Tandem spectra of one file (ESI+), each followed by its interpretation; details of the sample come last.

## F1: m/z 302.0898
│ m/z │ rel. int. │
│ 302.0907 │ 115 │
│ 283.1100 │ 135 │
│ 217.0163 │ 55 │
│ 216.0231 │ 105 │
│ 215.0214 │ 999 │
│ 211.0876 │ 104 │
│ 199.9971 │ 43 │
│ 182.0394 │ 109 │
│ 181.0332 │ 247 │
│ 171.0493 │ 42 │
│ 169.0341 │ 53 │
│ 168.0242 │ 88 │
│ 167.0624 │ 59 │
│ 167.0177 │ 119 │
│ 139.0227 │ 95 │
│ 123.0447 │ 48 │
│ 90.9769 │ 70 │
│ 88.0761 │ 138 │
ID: Ion C13H20NO3S2+, likely [M+H]+ of C13H19NO3S2; structure open. Elutes at 3.5 min.
Peaks:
  m/z 302.0907 C13H20NO3S2+ precursor
  m/z 217.0163 C12H9S2+ loss of CH11NO3
  m/z 215.0214 C9H11O2S2+ loss of C4H9NO
  m/z 181.0332 C9H9O2S+ loss of C4H11NOS
  m/z 171.0493 C8H11O2S+ loss of C5H9NOS
  m/z 167.0177 C8H7O2S+ loss of C5H13NOS
  m/z 139.0227 C7H7OS+ loss of C6H13NO2S
  m/z 123.0447 C7H7O2+ loss of C6H13NOS2
  m/z 88.0761 C4H10NO+

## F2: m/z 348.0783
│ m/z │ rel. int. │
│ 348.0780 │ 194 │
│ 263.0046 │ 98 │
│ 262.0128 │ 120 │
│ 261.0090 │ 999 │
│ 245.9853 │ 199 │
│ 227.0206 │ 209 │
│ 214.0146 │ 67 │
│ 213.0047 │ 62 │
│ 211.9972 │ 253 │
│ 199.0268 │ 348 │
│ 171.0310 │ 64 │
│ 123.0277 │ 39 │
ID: Tentative composition C14H22NO3S3+. Elutes at 3.9 min.
Peaks:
  m/z 348.0780 C14H22NO3S3+ precursor
  m/z 263.0046 C13H11S3+ loss of CH11NO3
  m/z 261.0090 C10H13O2S3+ loss of C4H9NO
  m/z 227.0206 C10H11O2S2+ loss of C4H11NOS
  m/z 213.0047 C9H9O2S2+ loss of C5H13NOS
  m/z 171.0310 C8H11S2+ loss of C6H11NO3S

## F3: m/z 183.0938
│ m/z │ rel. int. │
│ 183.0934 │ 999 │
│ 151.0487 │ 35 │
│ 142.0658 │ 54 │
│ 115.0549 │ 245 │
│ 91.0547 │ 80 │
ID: Ion C12H11N2+, likely [M+H]+ of C12H10N2; structure open. Elutes at 3.9 min.
Peaks:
  m/z 183.0934 C12H11N2+ precursor
  m/z 142.0658 C10H8N+ loss of C2H3N
  m/z 115.0549 C9H7+ loss of C3H4N2
  m/z 91.0547 C7H7+ loss of C5H4N2
Ranked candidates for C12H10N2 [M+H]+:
  Harman, Cc1nccc2c1[nH]c1ccccc12, p=44%
  something else, p=56%

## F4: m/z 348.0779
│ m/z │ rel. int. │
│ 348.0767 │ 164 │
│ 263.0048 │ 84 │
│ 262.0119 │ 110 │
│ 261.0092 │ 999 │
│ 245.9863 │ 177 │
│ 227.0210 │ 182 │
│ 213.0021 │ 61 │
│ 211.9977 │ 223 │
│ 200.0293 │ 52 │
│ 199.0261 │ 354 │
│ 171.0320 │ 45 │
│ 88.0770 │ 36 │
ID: Tentative composition C14H22NO3S3+. Elutes at 3.9 min.
Peaks:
  m/z 348.0767 C14H22NO3S3+ precursor
  m/z 263.0048 C13H11S3+ loss of CH11NO3
  m/z 261.0092 C10H13O2S3+ loss of C4H9NO
  m/z 227.0210 C10H11O2S2+ loss of C4H11NOS
  m/z 199.0261 C9H11OS2+ loss of C5H11NO2S

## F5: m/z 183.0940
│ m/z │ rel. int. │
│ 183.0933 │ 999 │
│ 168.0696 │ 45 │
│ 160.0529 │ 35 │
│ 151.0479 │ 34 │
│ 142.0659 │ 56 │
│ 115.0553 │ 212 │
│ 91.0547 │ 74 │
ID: Likely Harman, Cc1nccc2c1[nH]c1ccccc12 (C12H10N2, [M+H]+). Class: Harmala alkaloids. Elutes at 3.9 min.
Peaks:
  m/z 183.0933 C12H11N2+ precursor
  m/z 142.0659 C10H8N+ loss of C2H3N
  m/z 115.0553 C9H7+ loss of C3H4N2
  m/z 91.0547 C7H7+ loss of C5H4N2
Ranked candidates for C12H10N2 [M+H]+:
  Harman, Cc1nccc2c1[nH]c1ccccc12, p=87%
  something else, p=13%

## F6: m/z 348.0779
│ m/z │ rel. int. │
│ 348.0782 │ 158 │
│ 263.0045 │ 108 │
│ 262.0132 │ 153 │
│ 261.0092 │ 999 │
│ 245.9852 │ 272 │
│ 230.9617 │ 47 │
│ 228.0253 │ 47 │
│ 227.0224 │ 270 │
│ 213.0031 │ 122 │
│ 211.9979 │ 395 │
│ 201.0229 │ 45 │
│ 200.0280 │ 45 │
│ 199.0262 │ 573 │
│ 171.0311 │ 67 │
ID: Tentative composition C14H22NO3S3+. Elutes at 3.9 min.
Peaks:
  m/z 348.0782 C14H22NO3S3+ precursor
  m/z 263.0045 C13H11S3+ loss of CH11NO3
  m/z 261.0092 C10H13O2S3+ loss of C4H9NO
  m/z 230.9617 C8H7O2S3+ loss of C6H15NO
  m/z 199.0262 C9H11OS2+ loss of C5H11NO2S
  m/z 171.0311 C8H11S2+ loss of C6H11NO3S

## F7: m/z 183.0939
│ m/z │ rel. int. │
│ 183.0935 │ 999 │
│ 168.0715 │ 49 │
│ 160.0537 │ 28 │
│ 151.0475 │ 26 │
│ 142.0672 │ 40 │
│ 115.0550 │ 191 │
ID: Likely Harman, Cc1nccc2c1[nH]c1ccccc12 (C12H10N2, [M+H]+). Class: Harmala alkaloids. Elutes at 4.0 min.
Peaks:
  m/z 183.0935 C12H11N2+ precursor
  m/z 142.0672 C10H8N+ loss of C2H3N
  m/z 115.0550 C9H7+ loss of C3H4N2
Ranked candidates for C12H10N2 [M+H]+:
  Harman, Cc1nccc2c1[nH]c1ccccc12, p=90%
  something else, p=10%

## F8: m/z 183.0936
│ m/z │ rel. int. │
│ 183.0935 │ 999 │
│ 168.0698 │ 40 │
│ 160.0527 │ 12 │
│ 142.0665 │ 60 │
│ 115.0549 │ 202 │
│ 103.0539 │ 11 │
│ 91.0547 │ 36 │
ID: Likely Harman, Cc1nccc2c1[nH]c1ccccc12 (C12H10N2, [M+H]+). Class: Harmala alkaloids. Elutes at 4.2 min.
Peaks:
  m/z 183.0935 C12H11N2+ precursor
  m/z 142.0665 C10H8N+ loss of C2H3N
  m/z 115.0549 C9H7+ loss of C3H4N2
  m/z 103.0539 C8H7+ loss of C4H4N2
  m/z 91.0547 C7H7+ loss of C5H4N2
Ranked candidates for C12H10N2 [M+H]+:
  Harman, Cc1nccc2c1[nH]c1ccccc12, p=89%
  something else, p=11%

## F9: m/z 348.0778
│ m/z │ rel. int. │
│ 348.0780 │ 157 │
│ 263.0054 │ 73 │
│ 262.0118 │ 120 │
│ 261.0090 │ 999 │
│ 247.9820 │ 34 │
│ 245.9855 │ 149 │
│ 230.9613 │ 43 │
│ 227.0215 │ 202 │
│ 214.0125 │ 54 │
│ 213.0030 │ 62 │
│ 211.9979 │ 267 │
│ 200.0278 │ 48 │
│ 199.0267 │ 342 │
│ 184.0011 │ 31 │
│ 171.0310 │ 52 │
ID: Tentative composition C14H22NO3S3+. Elutes at 4.2 min.
Peaks:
  m/z 348.0780 C14H22NO3S3+ precursor
  m/z 263.0054 C13H11S3+ loss of CH11NO3
  m/z 261.0090 C10H13O2S3+ loss of C4H9NO
  m/z 230.9613 C8H7O2S3+ loss of C6H15NO
  m/z 171.0310 C8H11S2+ loss of C6H11NO3S

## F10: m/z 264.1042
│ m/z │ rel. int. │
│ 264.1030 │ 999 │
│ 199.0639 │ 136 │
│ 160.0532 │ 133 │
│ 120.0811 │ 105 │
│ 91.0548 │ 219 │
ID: Ion C17H14NO2+, likely [M+H]+ of C17H13NO2; structure open. This scan alone may not settle the call. Elutes at 4.2 min.
Peaks:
  m/z 264.1030 C17H14NO2+ precursor
  m/z 91.0548 C7H7+ loss of C10H7NO2

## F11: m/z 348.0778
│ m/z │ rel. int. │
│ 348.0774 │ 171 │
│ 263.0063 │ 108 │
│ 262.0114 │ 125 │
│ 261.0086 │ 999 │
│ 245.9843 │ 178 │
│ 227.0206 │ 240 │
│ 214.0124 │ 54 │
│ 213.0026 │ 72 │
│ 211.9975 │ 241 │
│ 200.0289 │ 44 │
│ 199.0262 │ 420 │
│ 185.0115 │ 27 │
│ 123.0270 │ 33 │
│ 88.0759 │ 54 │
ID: Tentative composition C14H22NO3S3+. Elutes at 4.2 min.
Peaks:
  m/z 348.0774 C14H22NO3S3+ precursor
  m/z 261.0086 C10H13O2S3+ loss of C4H9NO
  m/z 227.0206 C10H11O2S2+ loss of C4H11NOS
  m/z 199.0262 C9H11OS2+ loss of C5H11NO2S
  m/z 88.0759 C4H10NO+

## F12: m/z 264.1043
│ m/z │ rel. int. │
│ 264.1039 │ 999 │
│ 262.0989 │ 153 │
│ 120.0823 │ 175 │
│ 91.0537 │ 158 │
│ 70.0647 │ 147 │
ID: Composition C17H14NO2+; not identified further. This scan alone may not settle the call. Elutes at 4.2 min.

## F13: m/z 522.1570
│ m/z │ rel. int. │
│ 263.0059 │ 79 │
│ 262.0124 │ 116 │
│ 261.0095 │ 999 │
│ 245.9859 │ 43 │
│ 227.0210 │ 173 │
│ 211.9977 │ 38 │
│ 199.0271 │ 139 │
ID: Ranked ion formulas (unconfirmed): C24H28NO12+, score 0.10; C23H28N3O9S+, score 0.09. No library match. Elutes at 4.7 min.

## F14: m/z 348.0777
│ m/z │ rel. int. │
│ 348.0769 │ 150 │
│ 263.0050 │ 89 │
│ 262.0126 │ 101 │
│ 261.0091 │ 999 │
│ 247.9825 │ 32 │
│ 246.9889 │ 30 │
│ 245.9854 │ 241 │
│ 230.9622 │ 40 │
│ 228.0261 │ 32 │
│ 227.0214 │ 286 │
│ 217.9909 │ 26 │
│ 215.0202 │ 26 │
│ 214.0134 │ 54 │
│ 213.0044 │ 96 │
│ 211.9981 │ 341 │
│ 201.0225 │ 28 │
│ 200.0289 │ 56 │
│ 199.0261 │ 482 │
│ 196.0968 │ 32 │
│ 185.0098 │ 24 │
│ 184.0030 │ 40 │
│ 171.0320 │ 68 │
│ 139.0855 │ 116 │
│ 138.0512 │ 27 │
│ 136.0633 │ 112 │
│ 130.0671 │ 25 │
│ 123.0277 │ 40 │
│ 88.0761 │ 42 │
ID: Tentative composition C14H22NO3S3+. Elutes at 4.8 min.
Peaks:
  m/z 348.0769 C14H22NO3S3+ precursor
  m/z 263.0050 C13H11S3+ loss of CH11NO3
  m/z 261.0091 C10H13O2S3+ loss of C4H9NO
  m/z 230.9622 C8H7O2S3+ loss of C6H15NO
  m/z 199.0261 C9H11OS2+ loss of C5H11NO2S
  m/z 123.0277 C7H7S+
  m/z 88.0761 C4H10NO+

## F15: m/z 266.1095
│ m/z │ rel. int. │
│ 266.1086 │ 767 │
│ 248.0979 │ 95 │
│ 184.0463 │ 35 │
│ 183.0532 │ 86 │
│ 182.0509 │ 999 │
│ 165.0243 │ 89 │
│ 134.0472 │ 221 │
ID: Likely CSc1nc(NCC=C(C)CO)c2[nH]cnc2n1 (C11H15N5OS, [M+H]+). Class: Imidazopyrimidines. Elutes at 4.9 min.
Peaks:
  m/z 266.1086 C11H16N5OS+ precursor
  m/z 248.0979 C11H14N5S+ loss of H2O
  m/z 182.0509 C6H8N5S+ (piece *Nc1nc(SC)nc2nc[nH]c12)
  m/z 165.0243 C6H5N4S+ (piece *c1nc(SC)nc2nc[nH]c12)
  m/z 134.0472 C5H4N5+ loss of C6H12OS
Ranked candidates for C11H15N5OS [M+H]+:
  CSc1nc(NCC=C(C)CO)c2[nH]cnc2n1, p=73%
  something else, p=27%

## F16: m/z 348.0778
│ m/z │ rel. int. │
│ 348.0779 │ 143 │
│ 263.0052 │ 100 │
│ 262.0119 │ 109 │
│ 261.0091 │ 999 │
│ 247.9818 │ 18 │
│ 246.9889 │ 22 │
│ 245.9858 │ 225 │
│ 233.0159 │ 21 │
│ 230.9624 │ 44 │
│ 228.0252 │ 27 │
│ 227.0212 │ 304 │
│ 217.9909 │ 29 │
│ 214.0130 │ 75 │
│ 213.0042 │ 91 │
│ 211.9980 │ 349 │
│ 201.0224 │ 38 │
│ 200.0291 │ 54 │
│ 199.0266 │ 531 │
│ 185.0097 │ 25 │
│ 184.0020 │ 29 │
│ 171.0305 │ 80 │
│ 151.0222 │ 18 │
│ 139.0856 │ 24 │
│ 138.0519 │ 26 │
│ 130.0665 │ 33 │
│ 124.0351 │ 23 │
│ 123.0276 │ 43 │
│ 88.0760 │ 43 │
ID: Tentative composition C14H22NO3S3+. Elutes at 4.9 min.
Peaks:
  m/z 348.0779 C14H22NO3S3+ precursor
  m/z 263.0052 C13H11S3+ loss of CH11NO3
  m/z 261.0091 C10H13O2S3+ loss of C4H9NO
  m/z 230.9624 C8H7O2S3+ loss of C6H15NO
  m/z 227.0212 C10H11O2S2+ loss of C4H11NOS
  m/z 171.0305 C8H11S2+ loss of C6H11NO3S
  m/z 123.0276 C7H7S+
  m/z 88.0760 C4H10NO+

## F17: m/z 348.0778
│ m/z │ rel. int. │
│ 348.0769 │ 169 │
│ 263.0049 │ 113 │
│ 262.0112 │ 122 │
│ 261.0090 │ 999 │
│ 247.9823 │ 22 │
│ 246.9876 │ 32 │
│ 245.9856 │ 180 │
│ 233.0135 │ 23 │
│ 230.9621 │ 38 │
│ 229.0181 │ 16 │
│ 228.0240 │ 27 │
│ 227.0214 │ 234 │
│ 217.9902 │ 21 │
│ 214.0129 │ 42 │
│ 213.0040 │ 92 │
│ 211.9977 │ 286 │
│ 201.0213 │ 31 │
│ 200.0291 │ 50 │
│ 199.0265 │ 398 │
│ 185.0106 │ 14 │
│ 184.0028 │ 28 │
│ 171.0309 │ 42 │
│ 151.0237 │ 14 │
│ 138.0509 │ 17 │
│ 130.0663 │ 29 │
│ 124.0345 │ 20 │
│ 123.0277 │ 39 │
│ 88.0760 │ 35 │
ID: Tentative composition C14H22NO3S3+. Elutes at 5.0 min.
Peaks:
  m/z 348.0769 C14H22NO3S3+ precursor
  m/z 263.0049 C13H11S3+ loss of CH11NO3
  m/z 261.0090 C10H13O2S3+ loss of C4H9NO
  m/z 199.0265 C9H11OS2+ loss of C5H11NO2S
  m/z 171.0309 C8H11S2+ loss of C6H11NO3S

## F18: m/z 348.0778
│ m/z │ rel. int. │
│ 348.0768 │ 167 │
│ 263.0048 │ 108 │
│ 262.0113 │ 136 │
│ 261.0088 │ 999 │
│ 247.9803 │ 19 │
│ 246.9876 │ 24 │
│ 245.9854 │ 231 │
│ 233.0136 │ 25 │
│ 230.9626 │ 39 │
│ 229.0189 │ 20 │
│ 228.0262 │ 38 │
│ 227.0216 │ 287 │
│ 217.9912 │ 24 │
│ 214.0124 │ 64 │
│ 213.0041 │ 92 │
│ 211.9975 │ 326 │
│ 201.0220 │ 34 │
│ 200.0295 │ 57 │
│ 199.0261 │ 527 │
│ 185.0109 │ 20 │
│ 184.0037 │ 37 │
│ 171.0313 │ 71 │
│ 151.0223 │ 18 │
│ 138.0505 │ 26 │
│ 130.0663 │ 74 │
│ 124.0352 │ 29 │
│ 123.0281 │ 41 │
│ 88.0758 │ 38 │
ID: Tentative composition C14H22NO3S3+. Elutes at 5.0 min.
Peaks:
  m/z 348.0768 C14H22NO3S3+ precursor
  m/z 263.0048 C13H11S3+ loss of CH11NO3
  m/z 261.0088 C10H13O2S3+ loss of C4H9NO
  m/z 213.0041 C9H9O2S2+ loss of C5H13NOS
  m/z 199.0261 C9H11OS2+ loss of C5H11NO2S
  m/z 171.0313 C8H11S2+ loss of C6H11NO3S
  m/z 130.0663 C9H8N+
  m/z 123.0281 C7H7S+

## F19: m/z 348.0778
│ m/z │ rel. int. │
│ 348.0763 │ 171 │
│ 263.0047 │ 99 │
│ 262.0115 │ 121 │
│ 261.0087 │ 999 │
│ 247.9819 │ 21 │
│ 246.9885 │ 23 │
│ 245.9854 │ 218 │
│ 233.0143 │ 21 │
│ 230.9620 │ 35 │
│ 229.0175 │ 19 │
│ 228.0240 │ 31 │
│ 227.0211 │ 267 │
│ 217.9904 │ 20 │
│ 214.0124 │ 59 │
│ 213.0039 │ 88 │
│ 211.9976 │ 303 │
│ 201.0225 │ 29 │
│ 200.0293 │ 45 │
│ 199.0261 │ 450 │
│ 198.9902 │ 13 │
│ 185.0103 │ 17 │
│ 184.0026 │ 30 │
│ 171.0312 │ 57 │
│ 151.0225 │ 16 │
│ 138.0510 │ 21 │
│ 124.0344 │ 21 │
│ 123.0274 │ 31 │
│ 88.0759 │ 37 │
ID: Tentative composition C14H22NO3S3+. Elutes at 5.1 min.
Peaks:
  m/z 348.0763 C14H22NO3S3+ precursor
  m/z 263.0047 C13H11S3+ loss of CH11NO3
  m/z 261.0087 C10H13O2S3+ loss of C4H9NO
  m/z 227.0211 C10H11O2S2+ loss of C4H11NOS
  m/z 199.0261 C9H11OS2+ loss of C5H11NO2S
  m/z 171.0312 C8H11S2+ loss of C6H11NO3S

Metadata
Source: Burkholderia
MS platform: impact
Sample metadata: strain: Burkholderia cenocepacia J2315; extract: ethyl acetate; time: 24 h; medium: LB
Project: Burkholderia trimethoprim LB
